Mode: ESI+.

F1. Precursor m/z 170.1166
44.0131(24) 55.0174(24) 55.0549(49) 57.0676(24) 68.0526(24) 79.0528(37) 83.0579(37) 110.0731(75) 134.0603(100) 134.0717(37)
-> Ion formula probably C9H16NO2+. Some main peaks are unassigned, so the spectrum may be mixed. Retention time: 205 s.

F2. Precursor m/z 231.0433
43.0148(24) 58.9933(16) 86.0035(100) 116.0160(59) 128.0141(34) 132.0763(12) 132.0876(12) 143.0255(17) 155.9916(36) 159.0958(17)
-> Not annotated. Retention time: 205 s.

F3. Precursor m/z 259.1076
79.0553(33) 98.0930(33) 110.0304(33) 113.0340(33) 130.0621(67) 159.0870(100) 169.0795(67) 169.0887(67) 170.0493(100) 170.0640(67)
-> Ion formula probably C14H15N2O3+. Retention time: 205 s.

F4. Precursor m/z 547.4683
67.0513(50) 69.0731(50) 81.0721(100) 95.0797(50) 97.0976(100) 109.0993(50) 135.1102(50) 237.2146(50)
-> Ion formula probably C35H63O4+. Retention time: 205 s.

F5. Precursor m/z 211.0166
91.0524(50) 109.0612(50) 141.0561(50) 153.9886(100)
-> Ion formula probably C8H7N2O3S+. Another ion of the same compound would help confirm this. Some main peaks are unassigned, so the spectrum may be mixed. Retention time: 206 s.

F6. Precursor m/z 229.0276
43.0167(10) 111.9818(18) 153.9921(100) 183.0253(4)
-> Ion formula C8H9N2O4S+; adduct and structure open. This scan alone may not settle the call. Some main peaks are unassigned, so the spectrum may be mixed. Retention time: 206 s.

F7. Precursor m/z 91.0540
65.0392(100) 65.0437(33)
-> Ion formula probably C7H7+. May be an in-source fragment. (p = 0.86). Retention time: 206 s.
Peak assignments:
m/z 65.0392 C5H5+ loss of C2H2

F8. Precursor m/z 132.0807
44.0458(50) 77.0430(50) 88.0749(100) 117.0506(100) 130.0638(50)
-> Ion formula probably C9H10N+. May be an in-source fragment. Some main peaks are unassigned, so the spectrum may be mixed. The spectrum may be mixed. Retention time: 206 s.

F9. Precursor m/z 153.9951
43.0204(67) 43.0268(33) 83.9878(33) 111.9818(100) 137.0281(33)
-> Ion formula C6H4NO2S+; adduct and structure open. May be an in-source fragment. Some main peaks are unassigned, so the spectrum may be mixed. Retention time: 206 s.

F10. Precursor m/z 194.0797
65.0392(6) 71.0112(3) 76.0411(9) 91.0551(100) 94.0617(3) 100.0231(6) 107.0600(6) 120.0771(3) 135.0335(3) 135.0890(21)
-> Formula candidates: C10H12NO3+ (score 0.63, explains 38%). The first would be C10H11NO3 as [M+H]+. Assuming C10H12NO3+: assigned ions: 91.0551 C7H7+, 65.0392 C5H5+. Retention time: 207 s.

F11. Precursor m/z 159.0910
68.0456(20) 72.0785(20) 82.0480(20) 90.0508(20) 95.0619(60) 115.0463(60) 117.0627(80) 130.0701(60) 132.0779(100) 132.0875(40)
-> Ion formula probably C10H11N2+. May be an in-source fragment. Some main peaks are unassigned, so the spectrum may be mixed. Retention time: 207 s.

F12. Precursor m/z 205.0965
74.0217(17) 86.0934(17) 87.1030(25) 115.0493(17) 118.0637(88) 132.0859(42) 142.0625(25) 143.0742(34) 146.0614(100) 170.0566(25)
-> Ion formula C11H13N2O2+; adduct and structure open. This scan alone may not settle the call. Retention time: 207 s.

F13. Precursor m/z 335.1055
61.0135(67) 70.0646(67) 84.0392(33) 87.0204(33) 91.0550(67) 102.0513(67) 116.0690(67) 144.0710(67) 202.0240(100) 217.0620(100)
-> Tentatively Penicillin G, CC1(C)SC2C(NC(=O)Cc3ccccc3)C(=O)N2C1C(=O)O or a related isomer (C16H18N2O4S, [M+H]+). (p = 0.57). Retention time: 207 s.
Possible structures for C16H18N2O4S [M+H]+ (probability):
Penicillin G, CC1(C)SC2C(NC(=O)Cc3ccccc3)C(=O)N2C1C(=O)O 0.33
other 0.67
Peak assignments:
m/z 70.0646 C4H8N+
m/z 91.0550 C7H7+

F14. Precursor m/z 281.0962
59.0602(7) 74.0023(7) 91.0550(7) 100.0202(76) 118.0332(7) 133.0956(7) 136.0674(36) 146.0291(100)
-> Ion formula probably C13H17N2O3S+. This scan alone may not settle the call. (p = 0.70). Retention time: 208 s.
Peak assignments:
m/z 59.0602 C2H7N2+
m/z 91.0550 C7H7+
m/z 100.0202 C4H6NS+
m/z 118.0332 C4H8NOS+
m/z 133.0956 C5H13N2O2+

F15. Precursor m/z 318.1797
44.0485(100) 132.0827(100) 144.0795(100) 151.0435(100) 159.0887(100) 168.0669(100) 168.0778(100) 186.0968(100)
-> Ion formula probably C17H24N3O3+. (p = 0.55). Retention time: 208 s.
Possible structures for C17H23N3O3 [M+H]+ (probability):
tryptophylisoleucine, CCC(C)C(NC(=O)C(N)Cc1c[nH]c2ccccc12)C(=O)O 0.22
CC(C)CC(NC(=O)C(N)Cc1c[nH]c2ccccc12)C(=O)O 0.08
other 0.70
Peak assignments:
m/z 44.0485 C2H6N+
m/z 144.0795 C10H10N+

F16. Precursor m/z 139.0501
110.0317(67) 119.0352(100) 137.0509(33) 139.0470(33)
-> Ion formula probably C6H7N2O2+. Some main peaks are unassigned, so the spectrum may be mixed. The spectrum may be mixed. Retention time: 209 s.

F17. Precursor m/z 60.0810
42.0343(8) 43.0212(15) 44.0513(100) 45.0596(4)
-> Ion formula C3H10N+; adduct and structure open. May be an in-source fragment. Some main peaks are unassigned, so the spectrum may be mixed. Retention time: 210 s.

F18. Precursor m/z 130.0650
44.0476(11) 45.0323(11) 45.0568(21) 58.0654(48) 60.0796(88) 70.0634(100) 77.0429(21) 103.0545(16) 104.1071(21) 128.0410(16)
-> Ion formula C9H8N+; adduct and structure open. Some main peaks are unassigned, so the spectrum may be mixed. Retention time: 210 s.

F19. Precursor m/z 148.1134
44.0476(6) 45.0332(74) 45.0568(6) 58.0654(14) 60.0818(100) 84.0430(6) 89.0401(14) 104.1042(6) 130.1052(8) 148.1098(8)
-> Losses from the precursor: C3H9N to 89.0401. Retention time: 210 s.

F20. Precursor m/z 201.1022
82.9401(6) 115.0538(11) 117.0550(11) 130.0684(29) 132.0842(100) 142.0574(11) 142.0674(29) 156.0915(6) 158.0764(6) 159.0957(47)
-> Ion formula C12H13N2O+; adduct and structure open. This scan alone may not settle the call. Some main peaks are unassigned, so the spectrum may be mixed. Retention time: 210 s.

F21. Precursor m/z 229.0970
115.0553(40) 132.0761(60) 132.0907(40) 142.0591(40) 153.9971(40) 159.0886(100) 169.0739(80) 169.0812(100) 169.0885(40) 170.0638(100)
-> Ion formula C13H13N2O2+; adduct and structure open. Some main peaks are unassigned, so the spectrum may be mixed. Retention time: 210 s.

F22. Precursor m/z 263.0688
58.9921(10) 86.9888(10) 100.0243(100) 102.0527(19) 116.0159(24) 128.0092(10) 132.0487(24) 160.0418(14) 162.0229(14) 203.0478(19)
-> Ion formula C9H15N2O5S+; adduct and structure open. This scan alone may not settle the call. Retention time: 210 s.

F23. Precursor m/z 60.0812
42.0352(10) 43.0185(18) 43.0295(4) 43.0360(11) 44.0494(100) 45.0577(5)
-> Ion formula C3H10N+; adduct and structure open. May be an in-source fragment. (p = 0.96). Retention time: 212 s.
Peak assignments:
m/z 44.0494 C2H6N+ loss of CH4

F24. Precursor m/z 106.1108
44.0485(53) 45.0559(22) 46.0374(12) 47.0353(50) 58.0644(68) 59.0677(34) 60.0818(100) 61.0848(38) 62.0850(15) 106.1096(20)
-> Fragments with one fitting formula: 60.0818 C3H10N+. The spectrum may be mixed. Retention time: 212 s.

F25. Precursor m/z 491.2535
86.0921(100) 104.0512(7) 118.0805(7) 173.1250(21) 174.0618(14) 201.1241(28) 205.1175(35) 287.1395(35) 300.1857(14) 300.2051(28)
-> Likely formula C21H38N4O7S ([M+H]+, ion C21H39N4O7S+). (p = 0.93). Retention time: 213 s.
Possible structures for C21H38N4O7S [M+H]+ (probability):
CSCCC(NC(C)=O)C(=O)NC(CC(C)C)C(=O)NC(CO)C(=O)NC(C(=O)O)C(C)C (in silico) 0.17
other 0.83
Peak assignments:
m/z 201.1241 C9H17N2O3+
m/z 205.1175 C8H17N2O4+
m/z 300.2051 C18H26N3O+

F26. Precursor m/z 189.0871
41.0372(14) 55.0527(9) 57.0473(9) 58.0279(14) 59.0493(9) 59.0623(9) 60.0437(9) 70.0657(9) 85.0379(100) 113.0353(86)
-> Ion formula probably C7H13N2O4+. (p = 0.60). Retention time: 215 s.
Peak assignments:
m/z 41.0372 C3H5+
m/z 58.0279 C2H4NO+
m/z 59.0493 C3H7O+
m/z 60.0437 C2H6NO+
m/z 70.0657 C4H8N+
m/z 113.0353 C4H5N2O2+ loss of C3H8O2

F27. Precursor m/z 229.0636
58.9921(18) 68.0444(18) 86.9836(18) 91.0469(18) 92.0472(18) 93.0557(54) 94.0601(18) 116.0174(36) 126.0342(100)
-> Formula candidates: C9H13N2O3S+ (score 0.33, explains 57%). Retention time: 215 s.

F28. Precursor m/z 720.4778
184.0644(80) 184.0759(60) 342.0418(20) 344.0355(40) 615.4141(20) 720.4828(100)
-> Likely formula C37H70NO10P ([M+H]+, ion C37H71NO10P+). This scan alone may not settle the call. (p = 0.75) The spectrum may be mixed. Retention time: 215 s.
Peak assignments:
m/z 184.0759 C12H10NO+
m/z 720.4828 C37H71NO10P+ (precursor)

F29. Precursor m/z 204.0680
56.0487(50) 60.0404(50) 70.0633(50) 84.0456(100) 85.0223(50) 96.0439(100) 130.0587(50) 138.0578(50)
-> Ion formula probably C8H14NO3S+. Another ion of the same compound would help confirm this. Retention time: 215 s.

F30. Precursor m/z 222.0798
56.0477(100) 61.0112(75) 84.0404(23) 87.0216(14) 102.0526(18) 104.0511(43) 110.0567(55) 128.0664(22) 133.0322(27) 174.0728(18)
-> Likely formula C8H15NO4S ([M+H]+, ion C8H16NO4S+). Retention time: 215 s.

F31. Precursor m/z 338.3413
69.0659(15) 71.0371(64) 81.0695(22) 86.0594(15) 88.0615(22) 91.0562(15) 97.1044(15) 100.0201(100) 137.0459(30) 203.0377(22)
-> Ion formula probably C22H44NO+. This scan alone may not settle the call. Some main peaks are unassigned, so the spectrum may be mixed. The spectrum may be mixed. Retention time: 216 s.

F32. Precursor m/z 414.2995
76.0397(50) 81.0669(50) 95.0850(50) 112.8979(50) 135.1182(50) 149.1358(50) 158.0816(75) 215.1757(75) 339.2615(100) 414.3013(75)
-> Ion formula probably C26H40NO3+. Some main peaks are unassigned, so the spectrum may be mixed. Retention time: 216 s.

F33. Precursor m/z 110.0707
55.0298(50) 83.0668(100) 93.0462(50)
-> Likely formula C5H7N3 ([M+H]+, ion C5H8N3+). The spectrum may be mixed. Retention time: 216 s.

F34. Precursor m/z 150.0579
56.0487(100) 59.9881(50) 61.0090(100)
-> Tentatively Methionine, CSCCC(N)C(=O)O or a related isomer (C5H11NO2S, [M+H]+). Some main peaks are unassigned, so the spectrum may be mixed. Retention time: 216 s.

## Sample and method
Species: Homo sapiens
Instrument: ABI Sciex 6600 TripleTOF
Strain: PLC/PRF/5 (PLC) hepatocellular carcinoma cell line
Genotype: circLARP2 knockout
Material: Cultured cells
Sample: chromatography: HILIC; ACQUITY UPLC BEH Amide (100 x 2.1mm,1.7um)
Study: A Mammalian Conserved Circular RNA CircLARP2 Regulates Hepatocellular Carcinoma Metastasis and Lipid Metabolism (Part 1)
